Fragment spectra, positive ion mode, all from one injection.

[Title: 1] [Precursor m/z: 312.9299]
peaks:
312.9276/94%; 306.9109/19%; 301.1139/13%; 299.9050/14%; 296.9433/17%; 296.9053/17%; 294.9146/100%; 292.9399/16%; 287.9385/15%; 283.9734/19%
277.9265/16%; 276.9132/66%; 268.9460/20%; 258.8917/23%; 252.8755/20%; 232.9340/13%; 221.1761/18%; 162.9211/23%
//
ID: Likely inorganic or metal-containing ion. This scan alone may not settle the call. Retention time: 1.8 min.

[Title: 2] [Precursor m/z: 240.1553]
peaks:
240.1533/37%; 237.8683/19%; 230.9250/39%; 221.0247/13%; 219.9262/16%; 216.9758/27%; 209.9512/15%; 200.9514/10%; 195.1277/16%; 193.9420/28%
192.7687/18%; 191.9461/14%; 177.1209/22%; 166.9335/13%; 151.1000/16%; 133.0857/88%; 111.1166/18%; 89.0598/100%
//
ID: Best ion formula, uncertain: C10H23O6+. The selected precursor is its M+1 isotope peak. Retention time: 1.8 min.

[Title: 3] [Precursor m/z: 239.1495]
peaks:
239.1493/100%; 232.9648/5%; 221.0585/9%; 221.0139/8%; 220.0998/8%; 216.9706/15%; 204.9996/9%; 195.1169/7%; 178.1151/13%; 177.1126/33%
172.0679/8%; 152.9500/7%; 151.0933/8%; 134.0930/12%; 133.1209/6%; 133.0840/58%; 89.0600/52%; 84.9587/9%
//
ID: Composition C10H23O6+; not identified further. This scan alone may not settle the call. Retention time: 1.8 min.

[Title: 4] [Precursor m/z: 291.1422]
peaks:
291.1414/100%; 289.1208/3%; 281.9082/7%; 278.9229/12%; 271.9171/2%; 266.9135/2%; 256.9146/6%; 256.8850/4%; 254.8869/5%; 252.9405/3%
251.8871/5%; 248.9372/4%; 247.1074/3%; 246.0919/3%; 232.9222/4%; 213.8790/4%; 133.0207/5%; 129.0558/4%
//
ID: Best ion formula, uncertain: C11H24NaO7+. This ion alone may not settle the call. Retention time: 1.8 min.

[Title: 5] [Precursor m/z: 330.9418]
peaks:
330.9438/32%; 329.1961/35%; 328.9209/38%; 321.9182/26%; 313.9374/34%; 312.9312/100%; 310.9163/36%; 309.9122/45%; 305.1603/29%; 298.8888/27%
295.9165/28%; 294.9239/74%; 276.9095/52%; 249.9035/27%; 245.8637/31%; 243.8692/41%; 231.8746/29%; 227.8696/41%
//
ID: Losses from the precursor: H2O to 312.9312, 3 H2O to 276.9095. No confident formula. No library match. Retention time: 1.8 min.

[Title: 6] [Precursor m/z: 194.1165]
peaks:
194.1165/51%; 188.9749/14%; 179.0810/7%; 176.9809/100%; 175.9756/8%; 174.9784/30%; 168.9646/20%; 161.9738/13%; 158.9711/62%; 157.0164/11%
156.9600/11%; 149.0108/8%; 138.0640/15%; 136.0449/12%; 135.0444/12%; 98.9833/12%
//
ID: Losses from the precursor: C3H9N to 135.0444. Best ion formula, uncertain: C11H16NO2+. Some main peaks are unassigned, so the spectrum may be mixed. Retention time: 1.9 min.

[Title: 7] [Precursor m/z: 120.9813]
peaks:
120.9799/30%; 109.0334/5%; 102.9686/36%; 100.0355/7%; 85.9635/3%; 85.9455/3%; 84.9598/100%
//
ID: Likely inorganic or metal-containing ion. Retention time: 1.9 min.

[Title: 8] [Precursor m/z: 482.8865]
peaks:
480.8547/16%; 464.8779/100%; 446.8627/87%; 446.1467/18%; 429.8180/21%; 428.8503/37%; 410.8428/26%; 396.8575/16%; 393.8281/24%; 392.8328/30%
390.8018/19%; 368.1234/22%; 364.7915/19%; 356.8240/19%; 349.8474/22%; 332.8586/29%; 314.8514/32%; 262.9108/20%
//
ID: Losses from the precursor: H2O to 464.8779, 2 H2O to 446.8627. No confident formula. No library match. Retention time: 1.9 min.

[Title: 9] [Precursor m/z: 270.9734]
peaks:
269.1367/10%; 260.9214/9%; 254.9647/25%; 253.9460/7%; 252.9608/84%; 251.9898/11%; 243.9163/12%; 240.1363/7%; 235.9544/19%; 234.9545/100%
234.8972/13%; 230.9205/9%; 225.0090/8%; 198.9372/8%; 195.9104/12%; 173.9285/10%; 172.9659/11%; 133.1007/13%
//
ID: Losses from the precursor: H2O to 252.9608, 2 H2O to 234.9545. No confident formula. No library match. Retention time: 1.9 min.

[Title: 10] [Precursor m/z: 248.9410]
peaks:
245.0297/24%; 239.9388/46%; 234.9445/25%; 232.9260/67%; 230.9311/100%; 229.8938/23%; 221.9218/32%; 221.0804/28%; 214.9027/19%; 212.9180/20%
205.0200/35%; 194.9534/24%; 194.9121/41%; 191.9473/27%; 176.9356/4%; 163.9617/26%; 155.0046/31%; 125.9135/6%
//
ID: Losses from the precursor: H2O to 230.9311, 2 H2O to 212.9180. No confident formula. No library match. Retention time: 1.9 min.

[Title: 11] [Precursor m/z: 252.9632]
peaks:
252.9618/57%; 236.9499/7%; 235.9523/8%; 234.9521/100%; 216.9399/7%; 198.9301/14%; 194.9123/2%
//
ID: Likely inorganic or metal-containing ion. Retention time: 1.9 min.

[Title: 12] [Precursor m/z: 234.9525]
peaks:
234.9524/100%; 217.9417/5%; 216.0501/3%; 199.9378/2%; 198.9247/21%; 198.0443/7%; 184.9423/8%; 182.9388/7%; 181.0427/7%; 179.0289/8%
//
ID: Likely inorganic or metal-containing ion. This scan alone may not settle the call. Retention time: 1.9 min.

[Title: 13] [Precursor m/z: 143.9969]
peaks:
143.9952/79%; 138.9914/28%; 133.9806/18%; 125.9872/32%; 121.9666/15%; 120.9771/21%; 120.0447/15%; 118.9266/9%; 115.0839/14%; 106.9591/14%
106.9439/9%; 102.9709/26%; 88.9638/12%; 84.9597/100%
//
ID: Likely inorganic or metal-containing ion. Retention time: 2.0 min.

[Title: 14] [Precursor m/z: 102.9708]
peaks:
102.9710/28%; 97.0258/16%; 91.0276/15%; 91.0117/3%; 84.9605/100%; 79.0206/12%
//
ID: Likely inorganic or metal-containing ion. This scan alone may not settle the call. Retention time: 2.0 min.

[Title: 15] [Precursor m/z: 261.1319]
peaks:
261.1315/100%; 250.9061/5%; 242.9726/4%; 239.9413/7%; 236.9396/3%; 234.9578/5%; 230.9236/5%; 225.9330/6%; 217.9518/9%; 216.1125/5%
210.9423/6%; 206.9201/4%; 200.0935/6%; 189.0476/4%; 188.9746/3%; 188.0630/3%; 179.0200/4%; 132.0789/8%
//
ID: Best ion formula, uncertain: C10H22NaO6+. This ion alone may not settle the call. Retention time: 2.0 min.

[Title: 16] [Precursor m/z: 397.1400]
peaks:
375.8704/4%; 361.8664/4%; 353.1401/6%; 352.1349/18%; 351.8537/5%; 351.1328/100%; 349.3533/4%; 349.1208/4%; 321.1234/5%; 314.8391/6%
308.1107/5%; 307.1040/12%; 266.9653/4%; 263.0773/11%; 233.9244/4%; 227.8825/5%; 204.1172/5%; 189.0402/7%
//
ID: Losses from the precursor: CH2O2 to 351.1328. Ranked ion formulas (unconfirmed): C21H21N2O6+ (59% of fragment height). Top candidate: [M+H]+ of C21H20N2O6. Assuming C21H21N2O6+: assigned ions: 351.1328 C20H19N2O4+, 321.1234 C19H17N2O3+, 189.0402 C7H9O6+. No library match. Retention time: 2.0 min.

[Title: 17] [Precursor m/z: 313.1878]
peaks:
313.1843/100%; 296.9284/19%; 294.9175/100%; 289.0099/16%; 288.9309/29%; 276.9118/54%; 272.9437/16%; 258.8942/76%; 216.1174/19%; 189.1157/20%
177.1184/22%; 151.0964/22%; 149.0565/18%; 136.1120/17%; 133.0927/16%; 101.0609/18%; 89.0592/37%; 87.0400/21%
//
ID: Best ion formula, uncertain: C13H29O8+. This scan alone may not settle the call. Some main peaks are unassigned, so the spectrum may be mixed. Retention time: 2.0 min.

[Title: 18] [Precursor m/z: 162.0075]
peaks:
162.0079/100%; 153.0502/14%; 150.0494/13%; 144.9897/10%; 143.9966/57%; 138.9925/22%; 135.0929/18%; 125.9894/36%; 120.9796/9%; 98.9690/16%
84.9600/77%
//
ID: Likely inorganic or metal-containing ion. Retention time: 2.0 min.

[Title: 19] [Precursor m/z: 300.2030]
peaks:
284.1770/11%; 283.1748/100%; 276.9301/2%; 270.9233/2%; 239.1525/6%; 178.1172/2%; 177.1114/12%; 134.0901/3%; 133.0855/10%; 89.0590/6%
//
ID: Losses from the precursor: NH3 to 283.1748. Best ion formula, uncertain: C12H30NO7+. This ion alone may not settle the call. Retention time: 2.1 min.

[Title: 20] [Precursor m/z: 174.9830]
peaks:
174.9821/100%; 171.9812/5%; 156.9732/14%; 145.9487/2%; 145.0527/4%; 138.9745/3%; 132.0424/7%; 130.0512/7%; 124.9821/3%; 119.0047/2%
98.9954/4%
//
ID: Likely inorganic or metal-containing ion. This scan alone may not settle the call. Retention time: 2.1 min.

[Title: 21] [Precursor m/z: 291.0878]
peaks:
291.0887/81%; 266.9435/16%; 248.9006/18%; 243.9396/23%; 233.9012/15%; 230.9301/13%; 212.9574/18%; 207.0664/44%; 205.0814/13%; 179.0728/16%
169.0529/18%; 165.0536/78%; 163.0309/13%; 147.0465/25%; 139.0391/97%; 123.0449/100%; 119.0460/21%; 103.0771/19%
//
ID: Fragments: 207.0664 C11H11O4+, 165.0536 C9H9O3+, 139.0391 C7H7O3+, 123.0449 C7H7O2+. Tentatively epicatechin, Oc1cc(O)c2c(c1)OC(c1ccc(O)c(O)c1)C(O)C2 or a related isomer (C15H14O6, [M+H]+). Likely class: Flavonoids. Retention time: 2.1 min.
Ranked candidates for C15H14O6 [M+H]+: epicatechin, Oc1cc(O)c2c(c1)OC(c1ccc(O)c(O)c1)C(O)C2: 0.34; 2-(2,3-dihydroxyphenyl)-3,4-dihydro-2H-chromene-3,5,7-triol, Oc1cc(O)c2c(c1)OC(c1cccc(O)c1O)C(O)C2: 0.06; none of these: 0.60

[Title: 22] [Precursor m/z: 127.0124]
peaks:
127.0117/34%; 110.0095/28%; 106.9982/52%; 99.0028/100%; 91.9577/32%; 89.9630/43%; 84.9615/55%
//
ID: Likely inorganic or metal-containing ion. This scan alone may not settle the call. Retention time: 2.1 min.

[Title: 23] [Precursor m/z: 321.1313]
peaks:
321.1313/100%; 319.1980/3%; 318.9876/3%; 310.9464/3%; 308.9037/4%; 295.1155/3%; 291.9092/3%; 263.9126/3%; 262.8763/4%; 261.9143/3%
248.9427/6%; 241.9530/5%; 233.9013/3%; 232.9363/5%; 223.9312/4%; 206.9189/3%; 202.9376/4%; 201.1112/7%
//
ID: Best ion formula, uncertain: C12H26KO7+. This ion alone may not settle the call. Retention time: 2.1 min.

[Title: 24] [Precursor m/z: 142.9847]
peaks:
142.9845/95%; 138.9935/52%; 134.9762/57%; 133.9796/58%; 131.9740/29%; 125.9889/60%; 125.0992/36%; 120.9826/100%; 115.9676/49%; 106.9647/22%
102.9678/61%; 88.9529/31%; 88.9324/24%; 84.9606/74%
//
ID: Likely inorganic or metal-containing ion. Retention time: 2.2 min.

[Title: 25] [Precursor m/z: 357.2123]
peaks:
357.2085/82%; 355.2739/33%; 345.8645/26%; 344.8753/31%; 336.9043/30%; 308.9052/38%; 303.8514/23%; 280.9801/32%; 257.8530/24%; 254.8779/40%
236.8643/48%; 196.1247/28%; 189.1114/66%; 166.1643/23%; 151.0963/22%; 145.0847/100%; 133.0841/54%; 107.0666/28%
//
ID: Best ion formula, uncertain: C15H33O9+. This scan alone may not settle the call. Some main peaks are unassigned, so the spectrum may be mixed. Retention time: 2.2 min.

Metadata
Sample origin: Homo sapiens
Mass spectrometer: maXis
Method: C18 reverse phase, ESI positive, maXis
Clinical group: healthy
Material: facial skin swab
Extract: ethanol-water 1:1
Dataset: Shiseido skin samples
Repository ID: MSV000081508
